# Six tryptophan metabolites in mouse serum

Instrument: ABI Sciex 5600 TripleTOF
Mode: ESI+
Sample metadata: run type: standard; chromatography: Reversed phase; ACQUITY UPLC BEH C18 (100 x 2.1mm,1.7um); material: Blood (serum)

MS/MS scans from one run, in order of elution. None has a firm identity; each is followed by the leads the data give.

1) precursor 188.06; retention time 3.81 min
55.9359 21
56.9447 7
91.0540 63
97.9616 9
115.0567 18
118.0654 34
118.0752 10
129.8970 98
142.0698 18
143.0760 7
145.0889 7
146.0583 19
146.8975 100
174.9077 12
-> Likely inorganic or metal-containing ion. A better scan would help confirm this.

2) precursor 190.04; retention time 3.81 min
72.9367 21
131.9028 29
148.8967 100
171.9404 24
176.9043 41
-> Likely inorganic or metal-containing ion. A better scan would help confirm this.

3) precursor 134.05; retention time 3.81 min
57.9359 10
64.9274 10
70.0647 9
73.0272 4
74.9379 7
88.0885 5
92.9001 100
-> Likely inorganic or metal-containing ion.

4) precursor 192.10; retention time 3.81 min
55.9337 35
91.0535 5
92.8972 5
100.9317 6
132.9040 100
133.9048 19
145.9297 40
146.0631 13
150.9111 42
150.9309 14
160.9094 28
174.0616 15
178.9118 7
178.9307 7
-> Likely inorganic or metal-containing ion.

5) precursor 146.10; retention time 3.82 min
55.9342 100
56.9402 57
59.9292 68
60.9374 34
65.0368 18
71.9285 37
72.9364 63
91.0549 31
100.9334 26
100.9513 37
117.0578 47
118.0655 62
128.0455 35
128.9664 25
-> Likely inorganic or metal-containing ion. A better scan would help confirm this.

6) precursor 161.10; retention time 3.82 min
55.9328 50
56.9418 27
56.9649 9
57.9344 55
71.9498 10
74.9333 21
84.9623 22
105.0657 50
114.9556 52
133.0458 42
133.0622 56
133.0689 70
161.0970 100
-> Likely inorganic or metal-containing ion. A better scan would help confirm this.

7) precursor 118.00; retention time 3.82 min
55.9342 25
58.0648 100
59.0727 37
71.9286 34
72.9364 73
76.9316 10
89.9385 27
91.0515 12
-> Likely inorganic or metal-containing ion.

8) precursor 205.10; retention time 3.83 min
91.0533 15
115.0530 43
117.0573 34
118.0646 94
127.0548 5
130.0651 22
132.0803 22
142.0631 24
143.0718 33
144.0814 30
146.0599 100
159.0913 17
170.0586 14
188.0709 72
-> Formula: undetermined. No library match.

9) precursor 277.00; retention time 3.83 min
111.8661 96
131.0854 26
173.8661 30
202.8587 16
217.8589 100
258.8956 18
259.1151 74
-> Likely inorganic or metal-containing ion. A better scan would help confirm this.

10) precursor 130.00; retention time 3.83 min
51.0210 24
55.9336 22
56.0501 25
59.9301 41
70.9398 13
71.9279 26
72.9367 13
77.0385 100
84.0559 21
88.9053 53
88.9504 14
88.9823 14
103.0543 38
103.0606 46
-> Likely inorganic or metal-containing ion.

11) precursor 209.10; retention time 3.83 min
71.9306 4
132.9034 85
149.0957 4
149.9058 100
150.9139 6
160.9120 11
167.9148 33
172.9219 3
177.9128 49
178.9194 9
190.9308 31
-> Likely inorganic or metal-containing ion.

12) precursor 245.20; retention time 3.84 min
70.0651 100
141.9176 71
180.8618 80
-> Likely inorganic or metal-containing ion. A better scan would help confirm this.

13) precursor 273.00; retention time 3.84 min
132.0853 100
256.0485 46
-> Likely inorganic or metal-containing ion. A better scan would help confirm this.

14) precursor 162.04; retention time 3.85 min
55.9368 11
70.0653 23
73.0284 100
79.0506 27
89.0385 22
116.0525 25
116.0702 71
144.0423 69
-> Formula: undetermined. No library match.

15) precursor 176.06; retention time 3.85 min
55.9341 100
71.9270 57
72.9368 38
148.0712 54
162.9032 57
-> Likely inorganic or metal-containing ion. A better scan would help confirm this.

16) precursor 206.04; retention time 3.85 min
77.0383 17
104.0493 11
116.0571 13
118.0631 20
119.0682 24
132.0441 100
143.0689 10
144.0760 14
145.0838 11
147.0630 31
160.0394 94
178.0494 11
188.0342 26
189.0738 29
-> Formula: undetermined. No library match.

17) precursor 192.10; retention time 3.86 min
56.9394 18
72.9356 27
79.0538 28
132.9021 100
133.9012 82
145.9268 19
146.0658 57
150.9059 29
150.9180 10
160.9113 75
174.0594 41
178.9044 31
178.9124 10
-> Likely inorganic or metal-containing ion. A better scan would help confirm this.

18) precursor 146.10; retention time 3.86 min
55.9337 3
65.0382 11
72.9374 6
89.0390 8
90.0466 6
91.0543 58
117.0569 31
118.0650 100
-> Likely inorganic or metal-containing ion. A better scan would help confirm this.

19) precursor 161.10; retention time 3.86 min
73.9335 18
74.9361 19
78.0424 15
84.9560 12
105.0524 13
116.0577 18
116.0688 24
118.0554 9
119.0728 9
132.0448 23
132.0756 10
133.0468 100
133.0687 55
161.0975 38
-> Likely inorganic or metal-containing ion. A better scan would help confirm this.

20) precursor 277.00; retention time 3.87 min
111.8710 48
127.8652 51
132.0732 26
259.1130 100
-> Likely inorganic or metal-containing ion. A better scan would help confirm this.

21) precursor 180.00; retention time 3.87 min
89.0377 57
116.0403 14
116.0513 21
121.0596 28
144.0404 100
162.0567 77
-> Likely inorganic or metal-containing ion. A better scan would help confirm this.

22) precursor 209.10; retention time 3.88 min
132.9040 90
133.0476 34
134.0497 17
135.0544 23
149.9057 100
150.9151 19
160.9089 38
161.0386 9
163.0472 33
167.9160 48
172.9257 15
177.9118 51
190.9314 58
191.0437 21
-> Likely inorganic or metal-containing ion.

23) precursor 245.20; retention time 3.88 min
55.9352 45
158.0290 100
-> Likely inorganic or metal-containing ion. A better scan would help confirm this.

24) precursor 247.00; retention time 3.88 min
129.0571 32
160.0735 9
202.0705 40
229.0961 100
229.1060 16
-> Likely inorganic or metal-containing ion. A better scan would help confirm this.

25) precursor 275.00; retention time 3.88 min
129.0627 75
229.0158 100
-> Likely inorganic or metal-containing ion. A better scan would help confirm this. The spectrum may be mixed.

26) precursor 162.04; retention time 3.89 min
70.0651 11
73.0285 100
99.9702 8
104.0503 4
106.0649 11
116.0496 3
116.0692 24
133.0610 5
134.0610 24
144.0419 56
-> Formula: undetermined. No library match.

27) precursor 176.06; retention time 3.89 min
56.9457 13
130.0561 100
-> Likely inorganic or metal-containing ion. A better scan would help confirm this.

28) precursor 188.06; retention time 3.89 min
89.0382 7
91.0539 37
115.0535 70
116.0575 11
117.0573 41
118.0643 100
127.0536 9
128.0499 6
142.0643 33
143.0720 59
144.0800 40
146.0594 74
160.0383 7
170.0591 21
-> Likely inorganic or metal-containing ion. A better scan would help confirm this.

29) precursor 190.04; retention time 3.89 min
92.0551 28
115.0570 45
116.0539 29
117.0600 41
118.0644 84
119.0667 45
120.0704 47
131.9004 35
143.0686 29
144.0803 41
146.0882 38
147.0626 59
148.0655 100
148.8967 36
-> Likely inorganic or metal-containing ion. A better scan would help confirm this.
